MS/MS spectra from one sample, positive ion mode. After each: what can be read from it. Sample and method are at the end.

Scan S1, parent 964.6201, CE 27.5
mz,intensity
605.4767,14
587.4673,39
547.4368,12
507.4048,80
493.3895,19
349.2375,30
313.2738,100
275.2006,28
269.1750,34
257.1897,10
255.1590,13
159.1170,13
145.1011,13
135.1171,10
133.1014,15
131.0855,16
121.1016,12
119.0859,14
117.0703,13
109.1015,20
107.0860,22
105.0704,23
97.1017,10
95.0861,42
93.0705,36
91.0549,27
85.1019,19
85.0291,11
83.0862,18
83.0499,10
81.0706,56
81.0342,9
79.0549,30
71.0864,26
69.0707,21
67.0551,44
Fragments with one fitting formula: 159.1170 C12H15+, 145.1011 C11H13+, 135.1171 C10H15+, 133.1014 C10H13+, 131.0855 C10H11+, 121.1016 C9H13+, 119.0859 C9H11+, 117.0703 C9H9+, 109.1015 C8H13+, 107.0860 C8H11+, 105.0704 C8H9+, 97.1017 C7H13+, 95.0861 C7H11+, 93.0705 C7H9+, 91.0549 C7H7+, 85.1019 C6H13+, 85.0291 C4H5O2+, 83.0862 C6H11+, 83.0499 C5H7O+, 81.0706 C6H9+, 81.0342 C5H5O+, 79.0549 C6H7+. No confident formula. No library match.

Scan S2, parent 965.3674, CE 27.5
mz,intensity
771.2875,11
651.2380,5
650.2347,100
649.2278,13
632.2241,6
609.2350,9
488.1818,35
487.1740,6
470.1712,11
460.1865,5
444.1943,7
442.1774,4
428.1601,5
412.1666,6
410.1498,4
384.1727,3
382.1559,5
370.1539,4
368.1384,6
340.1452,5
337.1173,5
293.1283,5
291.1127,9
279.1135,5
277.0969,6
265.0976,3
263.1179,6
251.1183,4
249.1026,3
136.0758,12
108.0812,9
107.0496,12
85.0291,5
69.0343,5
Fragments with one fitting formula: 136.0758 C8H10NO+, 108.0812 C7H10N+, 107.0496 C7H7O+. No confident formula. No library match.

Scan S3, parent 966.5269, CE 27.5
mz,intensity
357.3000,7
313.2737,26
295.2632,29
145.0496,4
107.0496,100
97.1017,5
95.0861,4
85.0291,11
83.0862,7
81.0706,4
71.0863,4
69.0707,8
Tentative composition C46H80NO20+.
Assigned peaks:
- 69.0707 = C5H9+
- 81.0706 = C6H9+
- 83.0862 = C6H11+
- 85.0291 = C4H5O2+
- 95.0861 = C7H11+
- 97.1017 = C7H13+
- 107.0496 = C7H7O+
- 145.0496 = C6H9O4+
- 295.2632 = C19H35O2+
- 357.3000 = C21H41O4+

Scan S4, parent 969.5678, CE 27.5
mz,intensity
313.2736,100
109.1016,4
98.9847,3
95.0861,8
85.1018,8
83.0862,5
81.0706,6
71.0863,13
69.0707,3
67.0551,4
Ion formula C44H91O18P2+; adduct and structure open.

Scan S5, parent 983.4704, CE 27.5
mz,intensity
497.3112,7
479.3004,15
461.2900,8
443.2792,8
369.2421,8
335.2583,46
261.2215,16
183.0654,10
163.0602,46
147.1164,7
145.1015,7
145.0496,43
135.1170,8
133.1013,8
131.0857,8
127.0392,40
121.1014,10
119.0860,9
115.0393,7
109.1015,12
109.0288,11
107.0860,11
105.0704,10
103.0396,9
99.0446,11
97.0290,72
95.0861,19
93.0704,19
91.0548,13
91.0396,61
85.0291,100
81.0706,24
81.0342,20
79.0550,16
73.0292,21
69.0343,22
Fragments with one fitting formula: 145.1015 C11H13+, 135.1170 C10H15+, 133.1013 C10H13+, 131.0857 C10H11+, 127.0392 C6H7O3+, 121.1014 C9H13+, 119.0860 C9H11+, 115.0393 C5H7O3+, 109.1015 C8H13+, 109.0288 C6H5O2+, 107.0860 C8H11+, 105.0704 C8H9+, 103.0396 C4H7O3+, 99.0446 C5H7O2+, 97.0290 C5H5O2+, 95.0861 C7H11+, 93.0704 C7H9+, 91.0548 C7H7+, 91.0396 C3H7O3+, 85.0291 C4H5O2+, 81.0706 C6H9+, 81.0342 C5H5O+, 79.0550 C6H7+. No confident formula. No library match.

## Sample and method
Source given for the study: Bletilla striata
Instrument: Q Exactive
Dataset: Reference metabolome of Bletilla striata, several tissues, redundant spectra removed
